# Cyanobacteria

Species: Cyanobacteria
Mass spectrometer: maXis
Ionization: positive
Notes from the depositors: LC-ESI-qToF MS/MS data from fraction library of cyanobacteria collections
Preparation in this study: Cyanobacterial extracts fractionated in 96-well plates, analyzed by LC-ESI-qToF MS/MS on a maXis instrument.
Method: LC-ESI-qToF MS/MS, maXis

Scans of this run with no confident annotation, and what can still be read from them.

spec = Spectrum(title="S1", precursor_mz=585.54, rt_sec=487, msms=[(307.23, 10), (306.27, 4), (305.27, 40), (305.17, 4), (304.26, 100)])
Ion formula probably C36H70N2NaO2+. This ion alone may not settle the call. Confidence 0.61.

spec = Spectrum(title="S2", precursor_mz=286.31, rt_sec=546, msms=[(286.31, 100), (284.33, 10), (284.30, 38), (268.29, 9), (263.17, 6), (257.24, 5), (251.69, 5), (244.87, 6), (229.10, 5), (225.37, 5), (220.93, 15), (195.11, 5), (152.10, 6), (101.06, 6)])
Ion formula probably C18H40NO+. A better scan would help confirm this.

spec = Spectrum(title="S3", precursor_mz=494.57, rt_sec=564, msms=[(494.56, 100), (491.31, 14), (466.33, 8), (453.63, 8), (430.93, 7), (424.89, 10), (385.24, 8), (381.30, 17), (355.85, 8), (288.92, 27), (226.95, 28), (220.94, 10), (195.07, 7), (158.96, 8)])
Ion formula probably C34H72N+. A better scan would help confirm this.

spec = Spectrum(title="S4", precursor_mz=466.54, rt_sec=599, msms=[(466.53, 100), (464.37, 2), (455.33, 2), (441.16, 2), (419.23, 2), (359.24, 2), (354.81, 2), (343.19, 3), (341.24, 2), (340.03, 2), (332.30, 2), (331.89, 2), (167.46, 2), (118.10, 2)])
Ion formula probably C32H68N+. A better scan would help confirm this.

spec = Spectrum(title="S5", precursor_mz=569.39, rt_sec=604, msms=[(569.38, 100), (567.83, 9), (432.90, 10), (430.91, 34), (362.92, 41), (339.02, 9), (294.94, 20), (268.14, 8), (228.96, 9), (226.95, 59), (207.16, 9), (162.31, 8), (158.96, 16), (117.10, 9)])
Ion formula probably C33H54NaO6+. This ion alone may not settle the call.

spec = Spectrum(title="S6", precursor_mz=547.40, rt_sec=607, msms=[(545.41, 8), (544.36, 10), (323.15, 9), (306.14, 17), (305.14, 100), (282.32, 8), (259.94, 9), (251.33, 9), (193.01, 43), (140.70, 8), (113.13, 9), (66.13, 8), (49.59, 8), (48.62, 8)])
[M+H]+ of C33H54O6; a weak lead is Tris(2-ethylhexyl)trimellitate, CCCCC(CC)COC(=O)c1ccc(C(=O)OCC(CC)CCCC)c(C(=O)OCC(CC)CCCC)c1 or something close to it. A better scan would help confirm this. Confidence 0.51.
Chance of each structure for C33H54O6 [M+H]+: 17% Tris(2-ethylhexyl)trimellitate, CCCCC(CC)COC(=O)c1ccc(C(=O)OCC(CC)CCCC)c(C(=O)OCC(CC)CCCC)c1 | 13% trioctyl benzene-1,2,4-tricarboxylate, CCCCCCCCOC(=O)c1ccc(C(=O)OCCCCCCCC)c(C(=O)OCCCCCCCC)c1 | 70% none of these

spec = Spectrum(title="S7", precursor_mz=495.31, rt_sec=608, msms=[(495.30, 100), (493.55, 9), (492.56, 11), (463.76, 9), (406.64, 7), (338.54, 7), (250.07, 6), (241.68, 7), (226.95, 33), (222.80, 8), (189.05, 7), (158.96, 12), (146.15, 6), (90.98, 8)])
Ion formula probably C29H45NaO3P+. This ion alone may not settle the call.

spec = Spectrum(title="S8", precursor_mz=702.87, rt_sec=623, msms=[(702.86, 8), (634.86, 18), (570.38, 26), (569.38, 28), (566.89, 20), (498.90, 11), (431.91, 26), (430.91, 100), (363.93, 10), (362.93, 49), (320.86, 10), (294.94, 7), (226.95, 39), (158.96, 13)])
Probably not a sample metabolite as such: salt cluster ion, C10H6O16F6Na9+. A better scan would help confirm this. Confidence 0.69.

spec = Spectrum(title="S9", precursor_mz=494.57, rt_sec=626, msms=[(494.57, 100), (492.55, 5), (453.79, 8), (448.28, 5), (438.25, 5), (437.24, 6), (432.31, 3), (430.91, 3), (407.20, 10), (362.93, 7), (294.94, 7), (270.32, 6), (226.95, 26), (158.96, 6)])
Ion formula probably C34H72N+. A better scan would help confirm this.

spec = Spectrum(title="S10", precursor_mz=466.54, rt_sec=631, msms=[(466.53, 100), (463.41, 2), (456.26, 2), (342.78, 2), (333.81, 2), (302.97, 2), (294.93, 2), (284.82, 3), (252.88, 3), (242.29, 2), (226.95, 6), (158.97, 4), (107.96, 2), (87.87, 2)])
Ion formula probably C32H68N+. A better scan would help confirm this.

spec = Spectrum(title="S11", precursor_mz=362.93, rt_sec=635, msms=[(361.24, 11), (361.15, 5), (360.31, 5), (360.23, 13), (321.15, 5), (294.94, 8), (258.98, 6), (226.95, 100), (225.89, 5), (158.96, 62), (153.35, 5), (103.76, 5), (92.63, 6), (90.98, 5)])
Reads as inorganic or metal-containing ion. A better scan would help confirm this. Confidence 0.71.

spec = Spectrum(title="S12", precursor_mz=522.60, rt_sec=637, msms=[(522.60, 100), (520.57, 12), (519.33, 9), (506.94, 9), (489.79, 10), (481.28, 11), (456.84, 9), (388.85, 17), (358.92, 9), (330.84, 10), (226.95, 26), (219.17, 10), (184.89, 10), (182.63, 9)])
Ion formula probably C36H76N+. A better scan would help confirm this.

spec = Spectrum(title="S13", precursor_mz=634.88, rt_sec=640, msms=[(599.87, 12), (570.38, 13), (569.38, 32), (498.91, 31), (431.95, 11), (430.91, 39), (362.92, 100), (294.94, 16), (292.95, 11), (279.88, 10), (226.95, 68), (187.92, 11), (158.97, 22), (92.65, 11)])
Reads as inorganic or metal-containing ion. A better scan would help confirm this. Confidence 0.70.

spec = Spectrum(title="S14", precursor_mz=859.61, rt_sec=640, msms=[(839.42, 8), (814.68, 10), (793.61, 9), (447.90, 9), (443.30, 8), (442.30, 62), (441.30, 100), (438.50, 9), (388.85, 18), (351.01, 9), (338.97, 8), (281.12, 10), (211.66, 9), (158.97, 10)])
The ion is C52H84NaO8+. A better scan would help confirm this. Confidence 0.97.

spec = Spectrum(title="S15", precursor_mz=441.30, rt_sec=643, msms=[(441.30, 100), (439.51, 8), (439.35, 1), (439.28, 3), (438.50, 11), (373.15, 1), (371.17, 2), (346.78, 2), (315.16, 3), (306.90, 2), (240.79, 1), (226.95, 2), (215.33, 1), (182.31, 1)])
Ion formula probably C26H42NaO4+. A better scan would help confirm this.

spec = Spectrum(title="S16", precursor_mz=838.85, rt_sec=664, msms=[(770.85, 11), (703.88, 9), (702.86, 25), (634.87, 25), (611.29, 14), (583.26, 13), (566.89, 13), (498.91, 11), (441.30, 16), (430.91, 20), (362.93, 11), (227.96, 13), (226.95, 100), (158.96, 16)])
Probably not a sample metabolite as such: salt cluster ion, C12H8O20F6Na11+. A better scan would help confirm this. Confidence 0.88.

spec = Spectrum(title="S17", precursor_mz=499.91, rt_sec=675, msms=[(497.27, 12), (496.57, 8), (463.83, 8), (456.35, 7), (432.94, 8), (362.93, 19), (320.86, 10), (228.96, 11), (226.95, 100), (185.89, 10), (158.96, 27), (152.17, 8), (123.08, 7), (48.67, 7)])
Reads as inorganic or metal-containing ion. A better scan would help confirm this. Confidence 0.67.

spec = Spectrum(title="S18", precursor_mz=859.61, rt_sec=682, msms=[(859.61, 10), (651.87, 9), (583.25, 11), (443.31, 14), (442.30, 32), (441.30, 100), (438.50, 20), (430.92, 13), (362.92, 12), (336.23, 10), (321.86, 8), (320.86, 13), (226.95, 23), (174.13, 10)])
Ion formula probably C52H84NaO8+. This ion alone may not settle the call.

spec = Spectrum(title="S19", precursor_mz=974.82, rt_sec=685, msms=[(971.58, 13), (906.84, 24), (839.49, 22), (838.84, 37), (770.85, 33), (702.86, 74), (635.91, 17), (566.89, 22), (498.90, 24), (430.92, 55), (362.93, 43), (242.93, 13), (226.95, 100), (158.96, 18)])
Ion formula probably C63H108NO6+. A better scan would help confirm this.

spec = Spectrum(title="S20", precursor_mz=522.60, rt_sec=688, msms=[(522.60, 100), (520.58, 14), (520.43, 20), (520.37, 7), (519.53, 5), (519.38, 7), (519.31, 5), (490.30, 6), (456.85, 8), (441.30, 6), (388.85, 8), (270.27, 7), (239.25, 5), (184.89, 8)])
Ion formula probably C36H76N+. A better scan would help confirm this.

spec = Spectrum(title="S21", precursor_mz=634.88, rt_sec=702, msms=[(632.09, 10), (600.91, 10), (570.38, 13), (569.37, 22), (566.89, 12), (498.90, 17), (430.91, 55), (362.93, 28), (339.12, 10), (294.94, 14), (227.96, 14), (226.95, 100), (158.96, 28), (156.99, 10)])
Reads as inorganic or metal-containing ion. A better scan would help confirm this. Confidence 0.76.

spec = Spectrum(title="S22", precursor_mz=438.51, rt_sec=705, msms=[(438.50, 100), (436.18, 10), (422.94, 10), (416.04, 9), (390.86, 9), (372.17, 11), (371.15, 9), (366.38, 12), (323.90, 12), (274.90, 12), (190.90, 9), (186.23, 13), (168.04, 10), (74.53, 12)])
Ion formula probably C30H64N+. A better scan would help confirm this.

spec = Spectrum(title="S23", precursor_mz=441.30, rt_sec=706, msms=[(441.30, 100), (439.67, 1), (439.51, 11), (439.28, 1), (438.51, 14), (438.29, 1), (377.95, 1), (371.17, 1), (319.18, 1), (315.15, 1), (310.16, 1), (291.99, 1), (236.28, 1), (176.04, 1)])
Ion formula probably C26H42NaO4+. A better scan would help confirm this.

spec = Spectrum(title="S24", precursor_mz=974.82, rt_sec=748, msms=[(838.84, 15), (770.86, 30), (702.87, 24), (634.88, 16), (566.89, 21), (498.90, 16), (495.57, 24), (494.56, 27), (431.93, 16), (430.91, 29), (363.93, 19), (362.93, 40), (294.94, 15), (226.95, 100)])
Ion formula probably C63H108NO6+. A better scan would help confirm this.

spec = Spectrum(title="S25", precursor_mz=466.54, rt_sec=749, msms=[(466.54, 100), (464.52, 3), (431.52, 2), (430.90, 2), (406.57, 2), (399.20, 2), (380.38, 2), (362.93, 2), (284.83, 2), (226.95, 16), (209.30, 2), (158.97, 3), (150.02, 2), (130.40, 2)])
Ion formula probably C32H68N+. A better scan would help confirm this.
